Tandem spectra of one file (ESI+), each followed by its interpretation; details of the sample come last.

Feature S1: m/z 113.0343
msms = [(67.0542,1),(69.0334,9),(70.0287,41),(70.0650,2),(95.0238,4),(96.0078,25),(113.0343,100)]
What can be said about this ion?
[M+H]+ of C4H4N2O2; a weak lead is Uracil, O=c1cc[nH]c(=O)[nH]1 or something close to it. Retention 0.8 min.
Fragment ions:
m/z 70.0287 C3H4NO+
m/z 95.0238 C4H3N2O+
m/z 96.0078 C4H2NO2+
m/z 113.0343 C4H5N2O2+ precursor
Structure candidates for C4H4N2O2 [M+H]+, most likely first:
Uracil, O=c1cc[nH]c(=O)[nH]1 (0.40)
none of these (0.60)

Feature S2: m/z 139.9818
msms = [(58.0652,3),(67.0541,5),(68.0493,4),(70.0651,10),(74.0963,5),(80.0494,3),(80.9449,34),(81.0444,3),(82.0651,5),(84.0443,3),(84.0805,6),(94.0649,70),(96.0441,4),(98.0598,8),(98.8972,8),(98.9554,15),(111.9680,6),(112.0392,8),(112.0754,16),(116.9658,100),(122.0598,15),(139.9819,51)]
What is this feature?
Reads as inorganic or metal-containing ion. Retention 0.8 min.

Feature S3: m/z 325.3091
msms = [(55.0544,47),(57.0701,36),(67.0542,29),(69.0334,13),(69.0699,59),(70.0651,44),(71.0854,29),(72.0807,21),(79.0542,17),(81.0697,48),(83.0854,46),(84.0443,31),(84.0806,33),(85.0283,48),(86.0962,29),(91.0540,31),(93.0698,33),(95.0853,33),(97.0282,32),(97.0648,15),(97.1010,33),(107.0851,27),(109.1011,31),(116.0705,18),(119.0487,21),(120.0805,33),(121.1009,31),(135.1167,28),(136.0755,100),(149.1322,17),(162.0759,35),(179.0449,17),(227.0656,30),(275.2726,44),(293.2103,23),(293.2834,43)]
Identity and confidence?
Mass differences fit CH4O to 293.2834. Fragments with one fitting formula: 121.1009 C9H13+, 120.0805 C8H10N+, 116.0705 C5H10NO2+, 109.1011 C8H13+, 107.0851 C8H11+, 97.1010 C7H13+, 97.0648 C6H9O+, 97.0282 C5H5O2+, 95.0853 C7H11+, 93.0698 C7H9+, 91.0540 C7H7+, 86.0962 C5H12N+, 85.0283 C4H5O2+, 84.0806 C5H10N+, 84.0443 C4H6NO+, 83.0854 C6H11+, 81.0697 C6H9+, 79.0542 C6H7+, 72.0807 C4H10N+, 71.0854 C5H11+, 70.0651 C4H8N+, 69.0699 C5H9+, 69.0334 C4H5O+, 67.0542 C5H7+, 57.0701 C4H9+, 55.0544 C4H7+. Often a marker: 120.0805 (phenylalanine immonium), 91.0540 (benzyl or tropylium), 86.0962 (leucine or isoleucine immonium); isomers are possible. Retention 0.8 min.

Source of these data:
Species: Mus musculus
Instrument: Q Exactive
Sample metadata: health: Chagas disease (infected); method: C8 reverse phase, positive ESI, Q Exactive Plus, ddMS2; time: 89 days; material: stomach tissue; stomach position: left
Data set: Mice GIMap Stomach Positive
